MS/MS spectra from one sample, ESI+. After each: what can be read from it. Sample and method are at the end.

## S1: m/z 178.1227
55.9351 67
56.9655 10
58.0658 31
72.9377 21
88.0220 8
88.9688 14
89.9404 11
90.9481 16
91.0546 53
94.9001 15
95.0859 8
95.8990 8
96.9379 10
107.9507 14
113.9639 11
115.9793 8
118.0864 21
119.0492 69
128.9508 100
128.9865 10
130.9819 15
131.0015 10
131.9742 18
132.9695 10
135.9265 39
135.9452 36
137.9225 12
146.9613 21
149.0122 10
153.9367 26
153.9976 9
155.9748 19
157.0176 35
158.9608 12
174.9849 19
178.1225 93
Tentative composition C11H16NO+. This spectrum alone may not be enough to confirm it. Some main peaks are unassigned, so the spectrum may be mixed. Observed at 16 s.

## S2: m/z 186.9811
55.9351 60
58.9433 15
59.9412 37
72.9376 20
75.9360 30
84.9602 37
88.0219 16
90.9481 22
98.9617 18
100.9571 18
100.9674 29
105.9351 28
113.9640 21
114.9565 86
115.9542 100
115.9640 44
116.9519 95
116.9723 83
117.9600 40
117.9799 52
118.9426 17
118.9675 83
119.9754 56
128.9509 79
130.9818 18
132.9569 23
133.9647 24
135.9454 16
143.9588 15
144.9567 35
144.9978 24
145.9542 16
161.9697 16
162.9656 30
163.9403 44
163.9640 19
Likely inorganic or metal-containing ion. (p = 0.80). Observed at 16 s.

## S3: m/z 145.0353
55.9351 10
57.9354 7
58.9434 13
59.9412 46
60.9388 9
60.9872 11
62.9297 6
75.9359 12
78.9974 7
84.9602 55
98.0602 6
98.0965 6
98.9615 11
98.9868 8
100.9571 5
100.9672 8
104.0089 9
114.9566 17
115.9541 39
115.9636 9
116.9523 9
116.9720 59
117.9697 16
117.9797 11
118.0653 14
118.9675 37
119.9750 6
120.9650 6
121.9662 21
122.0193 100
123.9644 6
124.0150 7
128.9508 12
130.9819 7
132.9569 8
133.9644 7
Unknown. Observed at 15 s.

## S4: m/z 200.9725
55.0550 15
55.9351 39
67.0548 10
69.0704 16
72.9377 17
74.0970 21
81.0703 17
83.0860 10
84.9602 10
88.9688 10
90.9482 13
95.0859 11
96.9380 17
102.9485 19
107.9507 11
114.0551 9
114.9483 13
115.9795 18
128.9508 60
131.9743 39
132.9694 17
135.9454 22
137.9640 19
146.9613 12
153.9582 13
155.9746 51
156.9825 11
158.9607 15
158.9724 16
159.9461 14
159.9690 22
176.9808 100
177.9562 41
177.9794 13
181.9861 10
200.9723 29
Likely inorganic or metal-containing ion. (p = 0.65). Observed at 16 s.

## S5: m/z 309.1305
55.9350 1
56.9656 1
57.0706 1 "C4H9+"
60.0450 4 "C2H6NO+"
67.0549 1 "C5H7+"
69.0703 1 "C5H9+"
81.0339 1 "C5H5O+"
81.0704 2 "C6H9+"
84.0448 3 "C4H6NO+"
84.9601 4
85.0288 1 "C4H5O2+"
95.0858 1 "C7H11+"
108.0448 1 "C6H6NO+"
110.0601 1 "C6H8NO+"
112.0394 3 "C5H6NO2+"
113.9641 3
121.0284 10 "C7H5O2+"
123.0440 1 "C7H7O2+"
130.0499 3 "C5H8NO3+"
136.0397 1 "C7H6NO2+"
141.9586 3
150.0553 1 "C8H8NO2+"
151.0386 1 "C8H7O3+"
154.0492 1 "C7H8NO3+"
159.9696 1
167.0339 4 "C8H7O4+"
179.0337 3 "C9H7O4+"
184.0605 1 "C8H10NO4+"
196.0607 1 "C9H10NO4+"
197.0447 4 "C9H9O5+"
214.0709 1 "C9H12NO5+ (C2H9NO3 lost)"
232.0811 3 "C9H14NO6+ (C2H7NO2 lost)"
268.9253 1
274.0916 14 "C11H16NO7+ (H2O + NH3 lost)"
292.1024 3 "C11H18NO8+ (NH3 lost)"
309.1305 100 "C11H21N2O8+ precursor"
Tentative composition C11H21N2O8+. (p = 0.80). Observed at 16 s.
Ranked candidates: 5-N-Acetyl-2-deoxy-2,3-didehydro-neuraminic acid, CC(=O)NC1C(O)C=C(C(=O)O)OC1C(O)C(O)CO as [M+NH4]+ (9%); CC(=O)NC1C(O)CC(O)(C(=O)O)OC1C(O)C(O)CN as [M+H]+ (7%); none of these (84%)

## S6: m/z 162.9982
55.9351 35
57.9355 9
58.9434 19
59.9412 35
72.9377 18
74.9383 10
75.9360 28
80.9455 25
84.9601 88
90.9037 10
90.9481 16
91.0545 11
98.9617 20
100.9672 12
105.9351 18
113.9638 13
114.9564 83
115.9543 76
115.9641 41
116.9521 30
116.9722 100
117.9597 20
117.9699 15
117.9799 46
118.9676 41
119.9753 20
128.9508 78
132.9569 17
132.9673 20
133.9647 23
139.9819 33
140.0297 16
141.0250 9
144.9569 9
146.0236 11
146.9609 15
Likely inorganic or metal-containing ion. (p = 0.80). Observed at 15 s.

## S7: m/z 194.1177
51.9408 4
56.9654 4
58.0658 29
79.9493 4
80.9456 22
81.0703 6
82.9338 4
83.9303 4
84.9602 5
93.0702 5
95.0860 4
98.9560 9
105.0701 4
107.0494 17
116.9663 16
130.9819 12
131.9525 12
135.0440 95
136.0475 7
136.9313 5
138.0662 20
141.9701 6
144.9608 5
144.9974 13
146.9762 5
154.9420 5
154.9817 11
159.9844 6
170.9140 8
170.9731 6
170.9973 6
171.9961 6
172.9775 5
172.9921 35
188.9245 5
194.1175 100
Likely formula C11H15NO2 ([M+H]+, ion C11H16NO2+). Observed at 15 s.

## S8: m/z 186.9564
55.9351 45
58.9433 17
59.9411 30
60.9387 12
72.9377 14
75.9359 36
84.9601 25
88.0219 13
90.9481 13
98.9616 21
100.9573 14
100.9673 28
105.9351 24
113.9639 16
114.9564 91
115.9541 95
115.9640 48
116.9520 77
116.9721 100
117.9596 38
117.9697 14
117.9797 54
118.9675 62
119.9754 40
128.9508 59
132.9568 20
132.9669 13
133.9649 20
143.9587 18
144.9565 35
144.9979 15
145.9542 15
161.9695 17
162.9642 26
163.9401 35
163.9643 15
Likely inorganic or metal-containing ion. (p = 0.80). Observed at 15 s.

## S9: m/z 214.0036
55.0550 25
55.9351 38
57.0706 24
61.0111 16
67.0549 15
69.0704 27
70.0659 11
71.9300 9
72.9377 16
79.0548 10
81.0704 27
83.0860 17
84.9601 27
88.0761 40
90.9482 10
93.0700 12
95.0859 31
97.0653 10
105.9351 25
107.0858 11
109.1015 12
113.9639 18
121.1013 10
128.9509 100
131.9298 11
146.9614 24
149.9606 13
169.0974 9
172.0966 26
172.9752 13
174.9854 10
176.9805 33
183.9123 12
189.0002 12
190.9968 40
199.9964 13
Neutral losses: C5H7NO3 to 84.9601. Observed at 16 s.

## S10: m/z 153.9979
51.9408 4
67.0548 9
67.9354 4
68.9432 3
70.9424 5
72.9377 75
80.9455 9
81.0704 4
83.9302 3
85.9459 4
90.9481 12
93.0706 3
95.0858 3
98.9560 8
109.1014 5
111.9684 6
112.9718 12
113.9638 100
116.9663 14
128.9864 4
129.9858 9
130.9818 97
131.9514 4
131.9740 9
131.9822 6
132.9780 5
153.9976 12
Likely inorganic or metal-containing ion. (p = 0.80). Observed at 14 s.

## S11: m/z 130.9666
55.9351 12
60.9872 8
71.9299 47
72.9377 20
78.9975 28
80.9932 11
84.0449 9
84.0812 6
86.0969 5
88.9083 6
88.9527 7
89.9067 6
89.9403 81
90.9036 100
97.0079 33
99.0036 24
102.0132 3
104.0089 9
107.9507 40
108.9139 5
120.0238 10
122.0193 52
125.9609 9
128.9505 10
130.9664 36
Probably not a sample metabolite as such: iron adduct ion, FeC2H5NO2+. (p = 0.97). Observed at 14 s.

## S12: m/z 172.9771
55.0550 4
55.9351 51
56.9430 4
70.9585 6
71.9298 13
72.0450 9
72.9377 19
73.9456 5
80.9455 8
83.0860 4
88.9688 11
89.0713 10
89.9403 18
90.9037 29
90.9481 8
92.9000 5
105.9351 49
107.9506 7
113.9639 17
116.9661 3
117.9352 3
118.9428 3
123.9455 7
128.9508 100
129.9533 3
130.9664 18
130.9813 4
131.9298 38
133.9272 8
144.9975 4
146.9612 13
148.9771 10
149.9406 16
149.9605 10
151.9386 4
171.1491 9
Likely inorganic or metal-containing ion. (p = 0.80). Observed at 16 s.

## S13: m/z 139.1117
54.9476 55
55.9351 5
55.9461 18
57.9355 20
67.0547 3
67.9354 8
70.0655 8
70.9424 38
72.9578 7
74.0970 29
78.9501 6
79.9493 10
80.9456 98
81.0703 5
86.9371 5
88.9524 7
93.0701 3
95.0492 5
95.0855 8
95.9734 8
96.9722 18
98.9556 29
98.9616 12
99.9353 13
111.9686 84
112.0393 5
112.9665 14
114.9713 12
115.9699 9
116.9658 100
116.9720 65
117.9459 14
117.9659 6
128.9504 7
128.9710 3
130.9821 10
Likely inorganic or metal-containing ion. (p = 0.80). Observed at 14 s.

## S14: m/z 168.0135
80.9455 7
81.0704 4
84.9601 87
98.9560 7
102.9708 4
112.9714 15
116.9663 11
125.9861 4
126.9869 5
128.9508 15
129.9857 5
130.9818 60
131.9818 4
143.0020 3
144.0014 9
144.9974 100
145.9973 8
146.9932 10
Likely inorganic or metal-containing ion. This scan alone may not settle the call. (p = 0.78). Observed at 15 s.

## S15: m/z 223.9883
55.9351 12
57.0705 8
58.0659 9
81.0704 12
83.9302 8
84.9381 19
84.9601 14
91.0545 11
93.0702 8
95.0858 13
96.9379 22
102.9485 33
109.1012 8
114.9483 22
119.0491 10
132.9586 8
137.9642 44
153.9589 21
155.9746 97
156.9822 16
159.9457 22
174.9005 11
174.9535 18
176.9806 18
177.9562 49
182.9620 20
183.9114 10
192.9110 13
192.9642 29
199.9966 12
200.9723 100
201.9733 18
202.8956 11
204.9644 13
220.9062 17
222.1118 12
Likely inorganic or metal-containing ion. (p = 0.65). Observed at 16 s.

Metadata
Sample origin: Mus musculus
Mass spectrometer: Q Exactive
Study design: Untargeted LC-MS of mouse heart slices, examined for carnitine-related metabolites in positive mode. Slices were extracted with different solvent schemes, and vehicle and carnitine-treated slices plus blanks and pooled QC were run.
Run type: standard
Method: C8 column, positive mode, Q Exactive
Study: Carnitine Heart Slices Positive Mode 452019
